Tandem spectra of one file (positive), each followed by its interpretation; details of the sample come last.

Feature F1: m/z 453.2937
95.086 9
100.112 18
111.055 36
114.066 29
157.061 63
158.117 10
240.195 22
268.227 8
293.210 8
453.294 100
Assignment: Tentative composition C24H41N2O6+. Confidence 0.76. Eluted at 4.1 min.
Assigned peaks: 453.294 C24H41N2O6+ precursor | 293.210 C18H29O3+ | 268.227 C16H30NO2+ | 240.195 C14H26NO2+ | 158.117 C8H16NO2+ | 157.061 C6H9N2O3+ | 111.055 C5H7N2O+ | 100.112 C6H14N+ | 95.086 C7H11+

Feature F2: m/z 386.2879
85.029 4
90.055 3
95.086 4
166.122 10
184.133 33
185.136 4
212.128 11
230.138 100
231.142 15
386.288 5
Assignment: Tentative composition C21H40NO5+. Confidence 0.65. Eluted at 4.1 min.
Assigned peaks: 386.288 C21H40NO5+ precursor | 230.138 C11H20NO4+ | 212.128 C11H18NO3+ | 184.133 C10H18NO2+ | 166.122 C10H16NO+ | 95.086 C7H11+

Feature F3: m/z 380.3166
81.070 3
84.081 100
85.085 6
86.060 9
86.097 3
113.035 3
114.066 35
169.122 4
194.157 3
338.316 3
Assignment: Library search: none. No confident formula. By mass alone: 86.060 C4H8NO+, 84.081 C5H10N+. Eluted at 4.1 min.

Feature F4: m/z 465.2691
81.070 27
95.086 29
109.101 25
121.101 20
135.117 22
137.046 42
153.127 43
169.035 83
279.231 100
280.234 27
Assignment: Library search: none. Candidate ion formulas, none certain: C23H37N4O6+ (91% of fragment height). By mass alone: 135.117 C10H15+, 121.101 C9H13+, 109.101 C8H13+, 95.086 C7H11+, 81.070 C6H9+. Eluted at 4.1 min.

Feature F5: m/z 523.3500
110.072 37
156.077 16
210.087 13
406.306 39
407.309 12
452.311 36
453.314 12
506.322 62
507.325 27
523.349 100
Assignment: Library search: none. Candidate ion formulas, none certain: C27H47N4O6+ (84% of fragment height). The first would be C27H46N4O6 as [M+H]+. Under C27H47N4O6+: main product ions: 506.322 C27H44N3O6+, 452.311 C24H42N3O5+, 406.306 C23H40N3O3+, 210.087 C9H12N3O3+, 156.077 C6H10N3O2+, 110.072 C5H8N3+. Eluted at 4.2 min.

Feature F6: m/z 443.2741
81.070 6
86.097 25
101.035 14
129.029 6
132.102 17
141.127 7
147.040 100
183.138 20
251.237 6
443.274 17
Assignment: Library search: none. No confident formula. By mass alone: 101.035 C3H5N2O2+, 86.097 C5H12N+, 81.070 C6H9+. Eluted at 4.2 min.

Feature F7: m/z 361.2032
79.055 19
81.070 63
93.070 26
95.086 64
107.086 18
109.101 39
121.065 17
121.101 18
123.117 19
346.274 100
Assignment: Tentative composition C21H29O5+. Confidence 0.82. Eluted at 4.2 min.
Assigned peaks: 123.117 C9H15+ | 121.101 C9H13+ | 121.065 C8H9O+ | 109.101 C8H13+ | 107.086 C8H11+ | 95.086 C7H11+ | 93.070 C7H9+ | 81.070 C6H9+ | 79.055 C6H7+

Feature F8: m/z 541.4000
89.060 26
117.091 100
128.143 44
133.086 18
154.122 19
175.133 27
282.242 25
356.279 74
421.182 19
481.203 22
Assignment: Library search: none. No confident formula. By mass alone: 128.143 C8H18N+, 89.060 C4H9O2+. Eluted at 4.2 min.

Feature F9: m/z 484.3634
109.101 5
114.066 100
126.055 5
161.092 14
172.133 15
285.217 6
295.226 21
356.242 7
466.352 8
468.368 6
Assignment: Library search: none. Candidate ion formulas, none certain: C28H46N5O2+ (88% of fragment height). By mass alone: 161.092 C6H13N2O3+, 109.101 C8H13+. Eluted at 4.2 min.

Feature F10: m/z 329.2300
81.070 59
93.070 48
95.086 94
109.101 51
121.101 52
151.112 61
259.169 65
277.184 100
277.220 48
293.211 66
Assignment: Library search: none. No confident formula. Losses from the precursor: 2 H2O to 293.211. By mass alone: 121.101 C9H13+, 109.101 C8H13+, 95.086 C7H11+, 93.070 C7H9+, 81.070 C6H9+. Eluted at 4.2 min.

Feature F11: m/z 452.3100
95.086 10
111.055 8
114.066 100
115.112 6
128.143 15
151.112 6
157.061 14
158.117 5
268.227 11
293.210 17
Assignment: Tentative composition C24H42N3O5+. This scan alone may not settle the call. Confidence 0.67. Eluted at 4.2 min.
Assigned peaks: 293.210 C18H29O3+ | 268.227 C16H30NO2+ | 158.117 C8H16NO2+ | 157.061 C6H9N2O3+ | 151.112 C10H15O+ | 128.143 C8H18N+ | 115.112 C7H15O+ | 114.066 C4H8N3O+ | 111.055 C5H7N2O+ | 95.086 C7H11+
Chance of each structure for C24H41N3O5 [M+H]+: O=C(O)CCCCCCCCCCCCCCCCC(=O)NC(Cc1cnc[nH]1)C(=O)O (in silico): 0.07 | O=C(CCCCCCCC1OC1CCCCCCCCO)NC(Cc1cnc[nH]1)C(=O)O (in silico): 0.03 | other: 0.90

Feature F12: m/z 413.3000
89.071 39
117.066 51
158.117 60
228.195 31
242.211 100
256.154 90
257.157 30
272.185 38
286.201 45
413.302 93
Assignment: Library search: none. Candidate ion formulas, none certain: C22H41N2O5+ (87% of fragment height). The first would be C22H40N2O5 as [M+H]+. Under C22H41N2O5+: main product ions: 286.201 C15H28NO4+, 272.185 C14H26NO4+, 256.154 C13H22NO4+, 242.211 C14H28NO2+, 228.195 C13H26NO2+, 158.117 C8H16NO2+, 117.066 C4H9N2O2+, 89.071 C3H9N2O+. Eluted at 4.2 min.

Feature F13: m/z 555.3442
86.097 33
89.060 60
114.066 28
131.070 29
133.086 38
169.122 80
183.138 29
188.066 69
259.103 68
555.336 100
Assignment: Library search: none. No confident formula. By mass alone: 89.060 C4H9O2+, 86.097 C5H12N+. Eluted at 4.2 min.

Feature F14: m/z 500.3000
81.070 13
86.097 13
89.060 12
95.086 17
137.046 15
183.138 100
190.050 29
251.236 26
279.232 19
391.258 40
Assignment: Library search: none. No confident formula. By mass alone: 95.086 C7H11+, 89.060 C4H9O2+, 86.097 C5H12N+, 81.070 C6H9+. Eluted at 4.2 min.

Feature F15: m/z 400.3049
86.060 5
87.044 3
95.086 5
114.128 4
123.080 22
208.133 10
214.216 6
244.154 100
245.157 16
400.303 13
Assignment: Tentative composition C22H42NO5+. This scan alone may not settle the call. Confidence 0.72. Eluted at 4.2 min.
Assigned peaks: 400.303 C22H42NO5+ precursor | 244.154 C12H22NO4+ | 214.216 C13H28NO+ | 208.133 C12H18NO2+ | 123.080 C8H11O+ | 95.086 C7H11+ | 86.060 C4H8NO+

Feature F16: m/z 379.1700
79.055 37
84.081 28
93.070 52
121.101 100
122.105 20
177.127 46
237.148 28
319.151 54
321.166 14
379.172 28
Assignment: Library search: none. Candidate ion formulas, none certain: C15H27N2O9+ (88% of fragment height). Losses from the precursor: C2H4O2 to 319.151. By mass alone: 121.101 C9H13+, 93.070 C7H9+, 84.081 C5H10N+, 79.055 C6H7+. Eluted at 4.2 min.

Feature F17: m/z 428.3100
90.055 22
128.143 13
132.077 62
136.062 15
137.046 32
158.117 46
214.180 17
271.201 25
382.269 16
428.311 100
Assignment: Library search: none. No confident formula. Losses from the precursor: C2H6O to 382.269. By mass alone: 128.143 C8H18N+, 90.055 C3H8NO2+. Eluted at 4.2 min.

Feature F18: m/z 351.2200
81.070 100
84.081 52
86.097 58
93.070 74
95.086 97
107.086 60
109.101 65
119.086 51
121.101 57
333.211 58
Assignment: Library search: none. Candidate ion formulas, none certain: C18H31N4OS+ (91% of fragment height). Losses from the precursor: H2O to 333.211. By mass alone: 121.101 C9H13+, 119.086 C9H11+, 109.101 C8H13+, 107.086 C8H11+, 95.086 C7H11+, 93.070 C7H9+, 86.097 C5H12N+, 84.081 C5H10N+, 81.070 C6H9+. Eluted at 4.3 min.

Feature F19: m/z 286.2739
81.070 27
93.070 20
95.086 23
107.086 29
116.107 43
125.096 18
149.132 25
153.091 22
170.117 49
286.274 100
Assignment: Composition C17H36NO2+; not identified further. Confidence 1.00. Eluted at 4.3 min.
Assigned peaks: 286.274 C17H36NO2+ precursor | 149.132 C11H17+ | 125.096 C8H13O+ | 116.107 C6H14NO+ | 107.086 C8H11+ | 95.086 C7H11+ | 93.070 C7H9+ | 81.070 C6H9+

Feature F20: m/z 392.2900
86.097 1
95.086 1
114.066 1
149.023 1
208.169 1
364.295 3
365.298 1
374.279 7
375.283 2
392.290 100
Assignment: Tentative composition C22H38N3O3+. Confidence 0.76. Eluted at 4.3 min.
Assigned peaks: 392.290 C22H38N3O3+ precursor | 374.279 C22H36N3O2+ loss of H2O | 364.295 C21H38N3O2+ loss of CO | 208.169 C13H22NO+ | 149.023 C8H5O3+ | 114.066 C4H8N3O+ | 95.086 C7H11+ | 86.097 C5H12N+

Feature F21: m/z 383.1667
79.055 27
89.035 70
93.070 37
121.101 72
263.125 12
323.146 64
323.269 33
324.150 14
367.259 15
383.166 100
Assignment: Ion C17H28NaO8+, likely [M+Na]+ of C17H28O8; structure open. This scan alone may not settle the call. Confidence 0.92. Eluted at 4.3 min.
Assigned peaks: 383.166 C17H28NaO8+ precursor | 323.146 C15H24NaO6+ loss of C2H4O2 | 263.125 C13H20NaO4+ | 121.101 C9H13+ | 93.070 C7H9+ | 79.055 C6H7+
Chance of each structure for C17H28O8 [M+Na]+: 4,6,8-triacetyloxynonan-2-yl acetate, CC(=O)OC(C)CC(CC(CC(C)OC(C)=O)OC(C)=O)OC(C)=O: 0.06 | [(2R,3R,4R,5S)-3,4,5-triacetyloxynonan-2-yl] acetate, CCCCC(OC(C)=O)C(OC(C)=O)C(OC(C)=O)C(C)OC(C)=O: 0.04 | other: 0.90

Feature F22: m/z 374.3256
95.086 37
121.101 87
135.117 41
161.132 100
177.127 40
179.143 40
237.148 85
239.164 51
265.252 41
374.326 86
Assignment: Ion C21H44NO4+, likely [M+NH4]+ of C21H40O4; structure open. Confidence 0.97. Eluted at 4.3 min.
Assigned peaks: 374.326 C21H44NO4+ precursor | 265.252 C18H33O+ | 179.143 C12H19O+ | 177.127 C12H17O+ | 161.132 C12H17+ | 135.117 C10H15+ | 121.101 C9H13+ | 95.086 C7H11+

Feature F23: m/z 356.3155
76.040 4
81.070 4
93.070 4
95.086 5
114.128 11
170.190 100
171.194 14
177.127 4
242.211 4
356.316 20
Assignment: Tentative composition C21H42NO3+. Confidence 0.73. Eluted at 4.3 min.
Assigned peaks: 356.316 C21H42NO3+ precursor | 242.211 C14H28NO2+ | 177.127 C12H17O+ | 170.190 C11H24N+ | 114.128 C7H16N+ | 95.086 C7H11+ | 81.070 C6H9+

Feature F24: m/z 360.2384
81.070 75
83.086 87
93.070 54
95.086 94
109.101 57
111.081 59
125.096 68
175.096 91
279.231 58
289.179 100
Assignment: Tentative composition C18H34NO6+. Confidence 0.74. Eluted at 4.3 min.
Assigned peaks: 289.179 C18H25O3+ loss of H9NO3 | 175.096 C8H15O4+ | 125.096 C8H13O+ | 111.081 C7H11O+ | 109.101 C8H13+ | 95.086 C7H11+ | 93.070 C7H9+ | 83.086 C6H11+ | 81.070 C6H9+

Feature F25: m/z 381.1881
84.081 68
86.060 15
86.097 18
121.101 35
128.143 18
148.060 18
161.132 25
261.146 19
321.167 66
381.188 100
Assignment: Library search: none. No confident formula. Losses from the precursor: C2H4O2 to 321.167. By mass alone: 161.132 C12H17+, 128.143 C8H18N+, 121.101 C9H13+, 86.097 C5H12N+, 86.060 C4H8NO+, 84.081 C5H10N+. Eluted at 4.3 min.

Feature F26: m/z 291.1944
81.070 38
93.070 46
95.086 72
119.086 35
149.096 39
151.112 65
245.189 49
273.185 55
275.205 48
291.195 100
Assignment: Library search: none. No confident formula. Losses from the precursor: H2O to 273.185, CH2O2 to 245.189. By mass alone: 119.086 C9H11+, 95.086 C7H11+, 93.070 C7H9+, 81.070 C6H9+. Eluted at 4.3 min.

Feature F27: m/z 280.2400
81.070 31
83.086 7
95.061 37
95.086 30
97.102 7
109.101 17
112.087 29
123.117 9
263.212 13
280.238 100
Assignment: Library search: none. No confident formula. By mass alone: 123.117 C9H15+, 109.101 C8H13+, 97.102 C7H13+, 95.086 C7H11+, 95.061 C5H7N2+, 83.086 C6H11+, 81.070 C6H9+. Eluted at 4.3 min.

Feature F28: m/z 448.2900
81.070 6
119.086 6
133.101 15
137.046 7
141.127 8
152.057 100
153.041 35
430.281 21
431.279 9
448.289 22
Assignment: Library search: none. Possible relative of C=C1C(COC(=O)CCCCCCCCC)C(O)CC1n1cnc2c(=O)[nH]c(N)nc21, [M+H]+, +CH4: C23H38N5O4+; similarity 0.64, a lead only. No confident formula. Losses from the precursor: H2O to 430.281. By mass alone: 133.101 C10H13+, 119.086 C9H11+, 81.070 C6H9+. Eluted at 4.4 min.

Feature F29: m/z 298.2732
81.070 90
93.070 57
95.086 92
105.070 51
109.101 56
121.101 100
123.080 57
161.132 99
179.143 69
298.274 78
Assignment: Ion C18H36NO2+, likely [M+H]+ of C18H35NO2; structure open. Confidence 0.71. Eluted at 4.4 min.
Assigned peaks: 298.274 C18H36NO2+ precursor | 161.132 C12H17+ | 123.080 C8H11O+ | 121.101 C9H13+ | 109.101 C8H13+ | 105.070 C8H9+ | 95.086 C7H11+ | 93.070 C7H9+ | 81.070 C6H9+

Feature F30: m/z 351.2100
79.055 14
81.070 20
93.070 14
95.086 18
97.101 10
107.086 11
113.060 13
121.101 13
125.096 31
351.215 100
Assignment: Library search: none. Candidate ion formulas, none certain: C19H31N2O2S+ (96% of fragment height). The first would be C19H30N2O2S as [M+H]+. Under C19H31N2O2S+: main product ions: 125.096 C8H13O+, 121.101 C9H13+, 113.060 C6H9O2+, 107.086 C8H11+, 97.101 C7H13+, 95.086 C7H11+, 93.070 C7H9+, 81.070 C6H9+, 79.055 C6H7+. Eluted at 4.4 min.

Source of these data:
Sample origin: Homo sapiens
Mass spectrometer: Q Exactive
Preparation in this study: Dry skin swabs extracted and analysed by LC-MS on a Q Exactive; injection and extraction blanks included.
Clinical group: post rupture
Time: 16 days since placement
Material: skin swab, left hip (dry swab)
Dataset: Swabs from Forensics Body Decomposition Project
